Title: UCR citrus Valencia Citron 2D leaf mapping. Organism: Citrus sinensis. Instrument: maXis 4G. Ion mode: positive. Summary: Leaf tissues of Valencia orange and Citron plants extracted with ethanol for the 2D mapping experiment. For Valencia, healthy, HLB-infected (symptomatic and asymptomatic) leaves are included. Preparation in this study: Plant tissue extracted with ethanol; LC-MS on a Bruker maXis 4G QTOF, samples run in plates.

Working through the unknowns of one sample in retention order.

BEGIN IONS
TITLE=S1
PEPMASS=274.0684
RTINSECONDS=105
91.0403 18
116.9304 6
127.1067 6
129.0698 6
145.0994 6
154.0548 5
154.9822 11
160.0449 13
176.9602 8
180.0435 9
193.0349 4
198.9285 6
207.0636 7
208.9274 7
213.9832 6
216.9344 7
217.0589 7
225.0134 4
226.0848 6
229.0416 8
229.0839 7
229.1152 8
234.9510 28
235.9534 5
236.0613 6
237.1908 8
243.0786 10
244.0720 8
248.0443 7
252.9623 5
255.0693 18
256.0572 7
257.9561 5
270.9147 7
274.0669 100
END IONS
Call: Losses from the precursor: H2O to 256.0572. Composition C12H13NNaO5+; not identified further. Another ion of the same compound would help confirm this.

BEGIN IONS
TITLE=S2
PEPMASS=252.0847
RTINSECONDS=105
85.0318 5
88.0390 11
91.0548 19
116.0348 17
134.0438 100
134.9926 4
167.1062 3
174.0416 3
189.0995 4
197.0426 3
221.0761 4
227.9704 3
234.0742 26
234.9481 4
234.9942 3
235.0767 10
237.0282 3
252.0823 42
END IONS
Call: Losses from the precursor: H2O to 234.0742. Likely Phenylacetylaspartic acid, O=C(O)CC(NC(=O)Cc1ccccc1)C(=O)O (C12H13NO5, [M+H]+). Class: Carboxylic acids and derivatives. Estimated probability 0.87.
Chance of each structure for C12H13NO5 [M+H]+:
- Phenylacetylaspartic acid, O=C(O)CC(NC(=O)Cc1ccccc1)C(=O)O 87%
- something else 13%

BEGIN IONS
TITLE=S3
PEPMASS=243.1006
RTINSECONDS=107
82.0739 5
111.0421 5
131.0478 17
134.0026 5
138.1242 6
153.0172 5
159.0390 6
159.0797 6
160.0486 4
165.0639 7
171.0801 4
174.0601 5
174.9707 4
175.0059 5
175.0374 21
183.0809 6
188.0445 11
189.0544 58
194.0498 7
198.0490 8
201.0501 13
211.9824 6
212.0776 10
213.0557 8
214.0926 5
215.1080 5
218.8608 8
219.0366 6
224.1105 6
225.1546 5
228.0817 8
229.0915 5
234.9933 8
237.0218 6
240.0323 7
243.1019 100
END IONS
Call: Losses from the precursor: C5H8 to 175.0374. Tentative composition C15H15O3+.

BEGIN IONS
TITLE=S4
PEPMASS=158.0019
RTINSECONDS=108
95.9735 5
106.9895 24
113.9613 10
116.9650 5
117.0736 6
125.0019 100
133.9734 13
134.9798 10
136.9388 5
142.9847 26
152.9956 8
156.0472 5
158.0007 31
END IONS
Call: Reads as inorganic or metal-containing ion. This scan alone may not settle the call. Estimated probability 0.75.

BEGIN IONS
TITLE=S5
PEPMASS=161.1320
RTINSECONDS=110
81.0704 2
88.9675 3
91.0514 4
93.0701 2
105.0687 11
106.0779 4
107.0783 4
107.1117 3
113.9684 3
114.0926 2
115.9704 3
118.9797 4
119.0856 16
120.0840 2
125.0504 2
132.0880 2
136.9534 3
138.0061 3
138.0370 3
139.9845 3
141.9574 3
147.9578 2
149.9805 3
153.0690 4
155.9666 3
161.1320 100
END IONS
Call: Losses from the precursor: C3H6 to 119.0856, C4H8 to 105.0687, C5H8 to 93.0701. Tentative composition C12H17+.

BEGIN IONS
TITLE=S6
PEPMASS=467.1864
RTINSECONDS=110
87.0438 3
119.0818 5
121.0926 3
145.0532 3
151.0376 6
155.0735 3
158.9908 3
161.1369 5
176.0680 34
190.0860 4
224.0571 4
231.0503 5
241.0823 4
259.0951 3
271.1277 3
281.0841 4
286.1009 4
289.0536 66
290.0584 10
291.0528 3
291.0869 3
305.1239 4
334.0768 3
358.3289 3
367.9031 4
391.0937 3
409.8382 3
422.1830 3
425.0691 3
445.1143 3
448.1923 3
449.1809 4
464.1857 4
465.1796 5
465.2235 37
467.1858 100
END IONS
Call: Tentative composition C21H32NaO10+. Another ion of the same compound would help confirm this. Estimated probability 0.64.

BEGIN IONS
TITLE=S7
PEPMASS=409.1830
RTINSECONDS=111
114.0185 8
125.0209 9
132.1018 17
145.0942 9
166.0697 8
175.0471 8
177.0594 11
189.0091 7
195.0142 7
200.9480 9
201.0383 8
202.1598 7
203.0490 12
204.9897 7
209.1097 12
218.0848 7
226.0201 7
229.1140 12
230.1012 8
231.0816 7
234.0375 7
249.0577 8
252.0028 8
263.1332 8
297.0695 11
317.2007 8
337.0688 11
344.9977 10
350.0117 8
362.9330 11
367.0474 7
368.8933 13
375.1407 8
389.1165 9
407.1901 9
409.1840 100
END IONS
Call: Composition C19H30NaO8+; not identified further. Another ion of the same compound would help confirm this.

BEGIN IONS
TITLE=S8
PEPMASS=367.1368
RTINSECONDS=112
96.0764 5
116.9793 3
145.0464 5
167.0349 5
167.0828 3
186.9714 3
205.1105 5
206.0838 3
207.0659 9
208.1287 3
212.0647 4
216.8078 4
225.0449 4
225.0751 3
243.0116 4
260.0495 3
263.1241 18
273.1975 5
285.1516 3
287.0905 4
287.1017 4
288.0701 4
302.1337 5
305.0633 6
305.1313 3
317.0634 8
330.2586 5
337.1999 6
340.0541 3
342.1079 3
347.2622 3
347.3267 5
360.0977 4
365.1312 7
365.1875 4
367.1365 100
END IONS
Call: Composition C16H24NaO8+; not identified further. This scan alone may not settle the call.

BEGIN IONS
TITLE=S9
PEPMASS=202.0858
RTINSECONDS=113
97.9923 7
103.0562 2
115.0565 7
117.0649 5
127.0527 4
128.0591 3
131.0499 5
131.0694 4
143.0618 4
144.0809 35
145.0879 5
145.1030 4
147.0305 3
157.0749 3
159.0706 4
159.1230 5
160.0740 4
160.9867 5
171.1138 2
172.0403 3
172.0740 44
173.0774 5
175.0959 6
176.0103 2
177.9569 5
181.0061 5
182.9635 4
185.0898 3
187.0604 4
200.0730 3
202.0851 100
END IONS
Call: Losses from the precursor: CH2O to 172.0740. Tentative composition C12H12NO2+. Estimated probability 0.66.

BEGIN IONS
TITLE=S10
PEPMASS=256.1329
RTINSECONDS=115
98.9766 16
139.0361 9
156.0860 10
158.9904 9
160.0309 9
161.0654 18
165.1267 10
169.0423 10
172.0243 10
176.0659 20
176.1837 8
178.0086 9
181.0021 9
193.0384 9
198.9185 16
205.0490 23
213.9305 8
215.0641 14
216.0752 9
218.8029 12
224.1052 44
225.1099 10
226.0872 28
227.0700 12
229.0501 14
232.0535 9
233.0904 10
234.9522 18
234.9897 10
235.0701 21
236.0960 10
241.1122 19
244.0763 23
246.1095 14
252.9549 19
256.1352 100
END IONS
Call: Losses from the precursor: CH4O to 224.1052. Tentative composition C16H18NO2+. Much of the strong signal is not assigned to this ion.

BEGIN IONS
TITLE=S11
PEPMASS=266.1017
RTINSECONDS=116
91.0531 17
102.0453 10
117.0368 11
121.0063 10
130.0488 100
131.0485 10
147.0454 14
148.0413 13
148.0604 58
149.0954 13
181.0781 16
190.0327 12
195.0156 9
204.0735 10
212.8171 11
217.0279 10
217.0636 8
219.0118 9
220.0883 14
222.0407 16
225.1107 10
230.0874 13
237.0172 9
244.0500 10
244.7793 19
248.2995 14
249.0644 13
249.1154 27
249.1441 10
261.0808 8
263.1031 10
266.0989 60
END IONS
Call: Tentatively N-Phenylacetylglutamic acid, O=C(O)CCC(NC(=O)Cc1ccccc1)C(=O)O or a related isomer (C13H15NO5, [M+H]+). This scan alone may not settle the call. Estimated probability 0.51.
Chance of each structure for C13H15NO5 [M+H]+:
- N-Phenylacetylglutamic acid, O=C(O)CCC(NC(=O)Cc1ccccc1)C(=O)O 19%
- something else 81%

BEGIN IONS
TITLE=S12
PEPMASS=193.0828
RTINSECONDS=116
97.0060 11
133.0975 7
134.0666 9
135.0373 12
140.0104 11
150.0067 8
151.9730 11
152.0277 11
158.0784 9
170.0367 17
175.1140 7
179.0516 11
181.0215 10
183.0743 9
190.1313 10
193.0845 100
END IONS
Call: Composition C9H14NaO3+; not identified further. Another ion of the same compound would help confirm this.

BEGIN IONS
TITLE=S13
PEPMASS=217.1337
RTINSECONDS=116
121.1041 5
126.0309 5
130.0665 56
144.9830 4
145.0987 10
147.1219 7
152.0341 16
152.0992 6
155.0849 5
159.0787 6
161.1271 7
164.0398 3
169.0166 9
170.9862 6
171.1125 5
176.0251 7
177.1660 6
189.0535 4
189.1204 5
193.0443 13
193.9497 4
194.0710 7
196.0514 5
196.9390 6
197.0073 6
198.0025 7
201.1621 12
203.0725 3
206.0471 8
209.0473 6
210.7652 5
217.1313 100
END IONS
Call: Tentative composition C13H17N2O+.

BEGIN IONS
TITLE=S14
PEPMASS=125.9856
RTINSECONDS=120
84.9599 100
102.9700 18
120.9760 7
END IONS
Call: Reads as calcium adduct ion (CaC3H4NO2+). Estimated probability 0.89.

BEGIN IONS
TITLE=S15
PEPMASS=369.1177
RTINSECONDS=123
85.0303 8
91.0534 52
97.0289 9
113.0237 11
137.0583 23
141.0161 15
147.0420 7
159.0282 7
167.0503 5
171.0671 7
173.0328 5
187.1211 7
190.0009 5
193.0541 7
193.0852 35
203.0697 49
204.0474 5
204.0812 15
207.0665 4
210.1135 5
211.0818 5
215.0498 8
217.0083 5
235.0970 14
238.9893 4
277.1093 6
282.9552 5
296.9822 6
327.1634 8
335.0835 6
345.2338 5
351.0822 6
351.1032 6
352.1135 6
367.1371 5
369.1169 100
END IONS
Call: Losses from the precursor: C6H8O6 to 193.0852. Tentative composition C17H21O9+. Estimated probability 0.82.

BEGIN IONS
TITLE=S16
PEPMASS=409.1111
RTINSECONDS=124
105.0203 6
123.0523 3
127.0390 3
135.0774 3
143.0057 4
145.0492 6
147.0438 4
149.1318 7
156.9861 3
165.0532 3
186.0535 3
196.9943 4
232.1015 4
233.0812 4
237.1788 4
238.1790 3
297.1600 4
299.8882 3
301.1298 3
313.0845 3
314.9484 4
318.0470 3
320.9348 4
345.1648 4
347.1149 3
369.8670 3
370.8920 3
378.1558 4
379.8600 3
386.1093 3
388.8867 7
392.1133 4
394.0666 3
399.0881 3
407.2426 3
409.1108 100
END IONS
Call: Losses from the precursor: C6H8O6 to 233.0812. Tentative composition C17H22NaO10+. This scan alone may not settle the call.
